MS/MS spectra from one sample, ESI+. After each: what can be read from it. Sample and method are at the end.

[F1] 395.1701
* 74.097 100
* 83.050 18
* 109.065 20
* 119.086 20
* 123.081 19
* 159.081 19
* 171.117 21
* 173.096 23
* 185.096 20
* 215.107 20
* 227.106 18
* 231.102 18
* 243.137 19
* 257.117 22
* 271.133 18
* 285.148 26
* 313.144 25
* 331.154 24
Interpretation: Ion C20H27O8+, likely [M+H]+ of C20H26O8; structure open. Confidence 0.86. It comes off at 5.1 min.
Peaks: m/z 331.154 C19H23O5+ (loss of CH2O2 + H2O); m/z 313.144 C19H21O4+ (loss of CH6O4); m/z 285.148 C18H21O3+ (loss of C2H6O5); m/z 271.133 C17H19O3+ (loss of C3H8O5); m/z 257.117 C16H17O3+ (loss of C4H10O5); m/z 231.102 C14H15O3+ (loss of C6H12O5); m/z 215.107 C14H15O2+ (loss of C6H12O6); m/z 185.096 C13H13O+; m/z 173.096 C12H13O+; m/z 171.117 C13H15+; m/z 159.081 C11H11O+; m/z 123.081 C8H11O+; m/z 119.086 C9H11+; m/z 109.065 C7H9O+; m/z 83.050 C5H7O+

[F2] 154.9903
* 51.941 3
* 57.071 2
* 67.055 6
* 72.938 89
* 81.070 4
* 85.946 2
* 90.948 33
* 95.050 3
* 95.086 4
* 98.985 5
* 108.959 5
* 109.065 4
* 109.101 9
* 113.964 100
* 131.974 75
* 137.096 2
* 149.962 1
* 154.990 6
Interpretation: Likely inorganic or metal-containing ion. Confidence 0.80. It comes off at 5.1 min.

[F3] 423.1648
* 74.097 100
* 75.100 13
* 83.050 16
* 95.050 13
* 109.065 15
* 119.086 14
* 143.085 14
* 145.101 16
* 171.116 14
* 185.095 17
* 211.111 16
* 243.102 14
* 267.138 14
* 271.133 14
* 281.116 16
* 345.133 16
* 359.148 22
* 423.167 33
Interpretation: Ion C21H27O9+, likely [M+H]+ of C21H26O9; structure open. Confidence 0.90. It comes off at 5.2 min.
Peaks: m/z 423.167 C21H27O9+ (precursor); m/z 271.133 C17H19O3+ (loss of C4H8O6); m/z 267.138 C18H19O2+ (loss of C3H8O7); m/z 243.102 C15H15O3+ (loss of C6H12O6); m/z 171.116 C13H15+; m/z 145.101 C11H13+; m/z 143.085 C11H11+; m/z 119.086 C9H11+; m/z 109.065 C7H9O+; m/z 95.050 C6H7O+; m/z 83.050 C5H7O+

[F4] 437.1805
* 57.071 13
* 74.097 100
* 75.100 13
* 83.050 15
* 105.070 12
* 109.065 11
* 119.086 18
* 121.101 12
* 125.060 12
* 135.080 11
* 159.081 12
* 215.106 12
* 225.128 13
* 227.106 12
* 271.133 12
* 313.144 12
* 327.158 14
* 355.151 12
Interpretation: Ion C22H29O9+, likely [M+H]+ of C22H28O9; structure open. Confidence 0.82. It comes off at 5.2 min.
Peaks: m/z 313.144 C19H21O4+ (loss of C3H8O5); m/z 271.133 C17H19O3+ (loss of C5H10O6); m/z 225.128 C16H17O+; m/z 159.081 C11H11O+; m/z 135.080 C9H11O+; m/z 125.060 C7H9O2+; m/z 121.101 C9H13+; m/z 119.086 C9H11+; m/z 109.065 C7H9O+; m/z 105.070 C8H9+; m/z 83.050 C5H7O+; m/z 57.071 C4H9+

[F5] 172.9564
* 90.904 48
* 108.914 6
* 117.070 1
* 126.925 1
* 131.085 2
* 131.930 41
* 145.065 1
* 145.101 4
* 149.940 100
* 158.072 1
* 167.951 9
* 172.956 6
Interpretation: Likely inorganic or metal-containing ion. Confidence 0.80. It comes off at 5.2 min.

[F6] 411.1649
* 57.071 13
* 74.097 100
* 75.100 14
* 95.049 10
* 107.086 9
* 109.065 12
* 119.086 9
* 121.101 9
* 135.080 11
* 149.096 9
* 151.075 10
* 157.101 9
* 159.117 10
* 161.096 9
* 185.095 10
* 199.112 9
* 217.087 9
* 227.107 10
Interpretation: Ion C20H27O9+, likely [M+H]+ of C20H26O9; structure open. Much of the strong signal is not assigned to this ion. It comes off at 5.2 min.

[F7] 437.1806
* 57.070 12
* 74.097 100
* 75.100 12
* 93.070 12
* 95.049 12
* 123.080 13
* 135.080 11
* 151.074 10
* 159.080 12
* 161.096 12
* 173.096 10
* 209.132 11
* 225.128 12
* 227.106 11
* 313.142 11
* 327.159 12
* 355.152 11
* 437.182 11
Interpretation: Ion C22H29O9+, likely [M+H]+ of C22H28O9; structure open. Confidence 0.81. It comes off at 5.3 min.
Peaks: m/z 437.182 C22H29O9+ (precursor); m/z 327.159 C20H23O4+ (loss of C2H6O5); m/z 227.106 C15H15O2+; m/z 225.128 C16H17O+; m/z 173.096 C12H13O+; m/z 161.096 C11H13O+; m/z 159.080 C11H11O+; m/z 135.080 C9H11O+; m/z 123.080 C8H11O+; m/z 95.049 C6H7O+; m/z 93.070 C7H9+; m/z 57.070 C4H9+

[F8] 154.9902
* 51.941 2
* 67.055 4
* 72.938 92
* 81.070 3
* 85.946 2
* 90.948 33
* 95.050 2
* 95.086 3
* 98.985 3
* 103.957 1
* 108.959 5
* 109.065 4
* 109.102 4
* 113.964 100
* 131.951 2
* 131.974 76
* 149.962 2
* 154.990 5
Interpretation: Likely inorganic or metal-containing ion. Confidence 0.80. It comes off at 5.3 min.

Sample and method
Source given for the study: environmental samples
Mass spectrometer: Q Exactive
Preparation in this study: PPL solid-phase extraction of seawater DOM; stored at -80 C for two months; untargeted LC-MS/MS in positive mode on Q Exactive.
Setting: shipboard incubation experiment
Material: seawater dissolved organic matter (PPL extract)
Method: LC-MS/MS positive mode, Q Exactive
Study: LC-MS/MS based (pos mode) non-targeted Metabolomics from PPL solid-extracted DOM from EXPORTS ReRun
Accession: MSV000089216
